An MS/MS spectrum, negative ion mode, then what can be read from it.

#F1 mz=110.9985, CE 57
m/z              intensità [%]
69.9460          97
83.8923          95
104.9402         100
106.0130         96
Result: Reads as inorganic or metal-containing ion. (p = 0.65) The spectrum may be mixed. Retention 50 s.

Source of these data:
Instrument: Thermo Q Exactive HF hybrid Orbitrap
Medium: Brain Heart Infusion
Dose: 20 µM
Treatment: Tamoxifen
Material: bacterial growth medium
Run type: medium control
This injection: sample source: bacterial growth media
Title: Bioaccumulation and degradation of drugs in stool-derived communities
